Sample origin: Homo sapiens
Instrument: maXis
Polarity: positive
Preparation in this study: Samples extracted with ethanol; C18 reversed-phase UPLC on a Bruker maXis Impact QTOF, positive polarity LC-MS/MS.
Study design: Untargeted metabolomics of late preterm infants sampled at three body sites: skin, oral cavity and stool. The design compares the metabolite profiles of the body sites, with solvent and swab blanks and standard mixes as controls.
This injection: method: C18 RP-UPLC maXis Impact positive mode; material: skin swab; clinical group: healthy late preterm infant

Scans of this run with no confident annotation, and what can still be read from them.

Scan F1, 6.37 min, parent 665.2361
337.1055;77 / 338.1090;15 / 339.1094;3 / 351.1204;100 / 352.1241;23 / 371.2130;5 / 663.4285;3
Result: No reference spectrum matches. Formula candidates: C32H42O13P+ (score 0.13, explains 96%).

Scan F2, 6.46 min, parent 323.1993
109.0041;11 C2H6O3P+ / 136.9997;100 C3H6O4P+ / 138.0018;4 / 155.0098;13 C3H8O5P+ / 211.0735;8 C7H16O5P+
Result: [M+H]+ of C15H31O5P, probably butyl 3-dibutoxyphosphorylpropanoate, CCCCOC(=O)CCP(=O)(OCCCC)OCCCC. (p = 0.72).
Chance of each structure for C15H31O5P [M+H]+: butyl 3-dibutoxyphosphorylpropanoate, CCCCOC(=O)CCP(=O)(OCCCC)OCCCC: 72%; other: 28%

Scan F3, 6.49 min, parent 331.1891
105.0346;31 C7H5O+ / 119.0495;4 / 149.0595;100 / 150.0631;13 / 311.1905;3
Result: [M+Na]+ of C18H28O4; best candidate, uncertain: 2-(2-heptoxyethoxy)ethyl benzoate, CCCCCCCOCCOCCOC(=O)c1ccccc1. (p = 0.58).
Chance of each structure for C18H28O4 [M+Na]+: 2-(2-heptoxyethoxy)ethyl benzoate, CCCCCCCOCCOCCOC(=O)c1ccccc1: 58%; other: 42%

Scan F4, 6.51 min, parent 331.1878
105.0333;21 C7H5O+ / 106.0377;3 / 149.0597;100 C9H9O2+ / 150.0636;13 / 331.1862;3 C18H28NaO4+ (precursor)
Result: [M+Na]+ of C18H28O4; best candidate, uncertain: 2-(2-heptoxyethoxy)ethyl benzoate, CCCCCCCOCCOCCOC(=O)c1ccccc1. (p = 0.58).
Chance of each structure for C18H28O4 [M+Na]+: 2-(2-heptoxyethoxy)ethyl benzoate, CCCCCCCOCCOCCOC(=O)c1ccccc1: 58%; other: 42%

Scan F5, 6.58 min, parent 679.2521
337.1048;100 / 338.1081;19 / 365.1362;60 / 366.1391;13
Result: Likely formula C19H20O5 ([2M+Na]+, ion C38H40NaO10+). This ion alone may not settle the call. (p = 0.73)

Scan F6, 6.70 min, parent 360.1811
105.0340;88 C7H5O+ / 106.0374;4 / 163.0754;100 C10H11O2+ / 164.0785;10 / 179.0021;4 / 197.0126;8 / 215.0225;10
Result: [M+NH4]+ of C20H22O5; best candidate, uncertain: Di(propylene glycol) dibenzoate, CC(COCC(C)OC(=O)c1ccccc1)OC(=O)c1ccccc1. (p = 0.62).
Chance of each structure for C20H22O5 [M+NH4]+: Di(propylene glycol) dibenzoate, CC(COCC(C)OC(=O)c1ccccc1)OC(=O)c1ccccc1: 62%; 2-(2-benzoyloxypropoxy)propyl benzoate, CC(COC(=O)c1ccccc1)OCC(C)OC(=O)c1ccccc1: 14%; 2-(1-benzoyloxypropan-2-yloxy)propyl benzoate, CC(COC(=O)c1ccccc1)OC(C)COC(=O)c1ccccc1: 6%; 3-(3-benzoyloxypropoxy)propyl benzoate, O=C(OCCCOCCCOC(=O)c1ccccc1)c1ccccc1: 4%; other: 14%

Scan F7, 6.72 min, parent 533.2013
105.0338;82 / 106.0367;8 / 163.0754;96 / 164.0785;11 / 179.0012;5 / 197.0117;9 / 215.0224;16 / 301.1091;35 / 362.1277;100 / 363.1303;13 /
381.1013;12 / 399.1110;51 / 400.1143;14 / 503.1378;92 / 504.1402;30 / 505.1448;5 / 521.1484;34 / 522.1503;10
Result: Ion formula probably C26H26FN8O4+. The call may need more than this one scan. (p = 0.66).
Chance of each structure for C26H25FN8O4 [M+H]+: C#CCN(Cc1cc2c(=O)[nH]c(C)nc2cc1C)c1ccc(C(=O)NC(CCc2nn[nH]n2)C(=O)O)c(F)c1: 50%; other: 50%

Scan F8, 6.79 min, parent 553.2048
105.0337;5 C7H5O+ / 106.0503;4 / 149.0598;37 C9H9O2+ / 150.0621;5 / 163.0743;4 / 193.0811;1 / 233.0809;2 / 333.0941;21 / 334.0977;4 / 361.1236;1 /
362.1310;2 / 373.1331;1 / 388.2983;2 / 431.1697;13 / 432.1694;4 / 503.1369;1 / 551.3240;2 / 553.2049;100 C28H34NaO10+ (precursor)
Result: Ion formula probably C28H34NaO10+. This scan alone may not settle the call. (p = 0.73)

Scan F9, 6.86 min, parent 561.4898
89.0604;10 / 95.0874;8 C7H11+ / 121.0653;7 C8H9O+ / 124.0805;6 / 133.0857;13 / 177.1145;6 / 247.2050;8 C17H27O+ / 293.2512;8 C19H33O2+ / 307.2639;11 C20H35O2+ / 321.2782;6 C21H37O2+ /
405.3752;8 C27H49O2+ / 407.2088;6 / 419.3911;9 C28H51O2+ / 463.3759;6 C29H51O4+ (loss of C7H14) / 495.2584;5 / 543.4805;14 C36H63O3+ (loss of H2O) / 559.3851;14 / 561.4906;100 C36H65O4+ (precursor)
Result: Ion formula probably C36H65O4+. (p = 0.72)

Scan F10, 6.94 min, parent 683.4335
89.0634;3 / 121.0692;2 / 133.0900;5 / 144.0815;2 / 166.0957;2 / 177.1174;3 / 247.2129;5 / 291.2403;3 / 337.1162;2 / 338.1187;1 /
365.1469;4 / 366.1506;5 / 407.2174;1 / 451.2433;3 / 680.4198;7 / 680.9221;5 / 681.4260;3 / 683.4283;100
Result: Ion formula probably C35H64NaO11+. This scan alone may not settle the call.

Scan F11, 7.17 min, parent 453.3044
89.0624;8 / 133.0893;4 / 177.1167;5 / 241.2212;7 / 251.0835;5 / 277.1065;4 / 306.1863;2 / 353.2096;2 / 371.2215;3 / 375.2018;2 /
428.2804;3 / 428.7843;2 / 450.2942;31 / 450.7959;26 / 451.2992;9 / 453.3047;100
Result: Ion formula probably C22H45O9+. The call may need more than this one scan.

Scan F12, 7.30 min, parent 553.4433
71.0896;7 / 85.1038;14 / 89.0623;57 / 99.1204;5 / 111.1204;4 / 117.0934;5 / 133.0896;100 / 134.0923;8 / 177.1165;37 / 183.2167;5 /
221.1423;6 / 296.2009;4 C20H26NO+ / 327.2093;5 / 333.1970;5 / 340.2273;6 / 371.2375;10 C15H35N2O8+ / 509.4172;5 C26H57N2O7+ (loss of C2H4O) / 551.3668;40
Result: Ion formula probably C28H61N2O8+. This ion alone may not settle the call. (p = 0.83)

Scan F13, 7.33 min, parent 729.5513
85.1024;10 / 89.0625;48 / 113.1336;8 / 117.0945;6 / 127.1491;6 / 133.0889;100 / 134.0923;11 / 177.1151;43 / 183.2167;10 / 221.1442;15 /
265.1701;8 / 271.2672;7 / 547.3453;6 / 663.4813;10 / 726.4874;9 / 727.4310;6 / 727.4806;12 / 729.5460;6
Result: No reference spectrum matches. Formula: undetermined. By mass alone: 127.1491 C9H19+, 113.1336 C8H17+, 85.1024 C6H13+.

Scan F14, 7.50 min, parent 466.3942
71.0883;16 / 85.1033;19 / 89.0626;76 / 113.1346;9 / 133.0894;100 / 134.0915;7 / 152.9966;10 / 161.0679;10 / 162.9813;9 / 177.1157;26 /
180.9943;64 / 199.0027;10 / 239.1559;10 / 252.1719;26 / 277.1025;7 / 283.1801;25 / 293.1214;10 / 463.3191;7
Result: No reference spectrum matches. Formula: undetermined. By mass alone: 113.1346 C8H17+.

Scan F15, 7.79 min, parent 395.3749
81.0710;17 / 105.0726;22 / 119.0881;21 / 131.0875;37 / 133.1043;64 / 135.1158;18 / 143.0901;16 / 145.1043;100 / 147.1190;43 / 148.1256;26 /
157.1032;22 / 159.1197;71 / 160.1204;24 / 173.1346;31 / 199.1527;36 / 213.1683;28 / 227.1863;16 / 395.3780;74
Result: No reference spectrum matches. Formula: undetermined. By mass alone: 81.0710 C6H9+.

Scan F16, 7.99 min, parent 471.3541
161.1334;23 C12H17+ / 191.1839;18 / 369.3223;47 / 411.3311;100 C28H43O2+ (loss of CH4N2O) / 412.3337;18 / 437.3519;18 / 453.3370;21 / 469.3450;18
Result: Ion formula probably C29H47N2O3+. This scan alone may not settle the call. (p = 0.75)

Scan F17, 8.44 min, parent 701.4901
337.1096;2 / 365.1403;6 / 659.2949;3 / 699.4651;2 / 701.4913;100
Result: Ion formula probably C36H70NaO11+. This scan alone may not settle the call.

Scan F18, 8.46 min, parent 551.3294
233.0875;5 / 337.1024;5 C19H14FN2O3+ / 449.2610;5 / 477.2510;8 C29H34FN2O3+ (loss of C4H10O) / 493.2447;4 C29H34FN2O4+ (loss of C4H10) / 495.2713;8 C29H36FN2O4+ (loss of C4H8) / 549.3243;11 / 549.3867;10 / 551.3276;100 C33H44FN2O4+ (precursor)
Result: Likely formula C33H43FN2O4 ([M+H]+, ion C33H44FN2O4+). This scan alone may not settle the call. (p = 0.71).
Chance of each structure for C33H43FN2O4 [M+H]+: Cc1nc2c(cc(C3CCC(C)(C)CC3)n2C)c(-c2cc(F)c3c(c2C)CCCO3)c1C(OC(C)(C)C)C(=O)O: 27%; other: 73%

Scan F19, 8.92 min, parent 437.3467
109.1022;7 C8H13+ / 121.1024;5 C9H13+ / 147.1202;5 / 149.0937;5 / 149.1346;5 C11H17+ / 189.1642;4 C14H21+ / 215.1791;4 C16H23+ / 235.1723;8 C15H23O2+ / 287.2418;10 / 423.3676;11 /
437.3454;100 C30H45O2+ (precursor)
Result: Ion formula C30H45O2+; adduct and structure open. This scan alone may not settle the call. (p = 0.98).
Chance of each structure for C30H44O2 [M+H]+: CC1CCC2(C)CCC3(C)C(=CC(=O)C4C5(C)C=CC(=O)C(C)(C)C5CCC43C)C2C1C (in silico): 9%; CC1(C)CCC2(C)CCC3(C)C(=CC(=O)C4C5(C)C=CC(=O)C(C)(C)C5CCC43C)C2C1 (in silico): 8%; CC1(C)CCC2(C)CCC3(C)C(C(=O)C=C4C5(C)C=CC(=O)C(C)(C)C5CCC43C)C2C1: 3%; other: 80%

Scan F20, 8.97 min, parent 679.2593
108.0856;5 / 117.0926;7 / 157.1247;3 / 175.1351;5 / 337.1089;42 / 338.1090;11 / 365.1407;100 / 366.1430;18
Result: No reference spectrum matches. Formula candidates: C33H43O15+ (score 0.46, explains 81%).

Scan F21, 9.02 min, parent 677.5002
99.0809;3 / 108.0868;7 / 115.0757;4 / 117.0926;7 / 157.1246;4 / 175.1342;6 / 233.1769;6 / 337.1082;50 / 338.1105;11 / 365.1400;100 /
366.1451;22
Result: Ion formula probably C37H70N2NaO7+. This scan alone may not settle the call.

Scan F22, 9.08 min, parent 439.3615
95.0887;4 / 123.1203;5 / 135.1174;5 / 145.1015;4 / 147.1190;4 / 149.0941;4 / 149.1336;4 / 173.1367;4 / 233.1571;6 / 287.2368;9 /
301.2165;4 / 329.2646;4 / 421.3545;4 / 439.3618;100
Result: Ion formula C30H47O2+; adduct and structure open. This scan alone may not settle the call.

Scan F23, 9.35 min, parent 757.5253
186.1257;3 C11H17NNa+ / 755.4638;2 / 757.5240;100 C42H75N2NaO6P+ (precursor)
Result: Ion formula probably C42H75N2NaO6P+. This ion alone may not settle the call. (p = 0.87)

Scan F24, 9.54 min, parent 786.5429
186.1345;2 / 244.1669;1 C14H23NNaO+ / 447.2980;2 / 505.3396;2 / 563.3929;1 / 621.4316;2 / 786.5459;100 C44H78NNaO7P+ (precursor)
Result: Probably PC O-36:6, C44H78NO7P, as [M+Na]+. This ion alone may not settle the call. (p = 0.75)

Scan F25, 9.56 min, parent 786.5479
117.0926;1 C6H13O2+ / 175.1365;2 / 186.1266;1 / 389.2581;1 / 447.3005;1 / 505.3381;1 / 563.3727;1 / 621.4163;1 / 680.4724;1 / 786.5455;100 C44H78NNaO7P+ (precursor)
Result: A weak lead: PC O-36:6, C44H78NO7P, [M+Na]+. This ion alone may not settle the call. (p = 0.66)
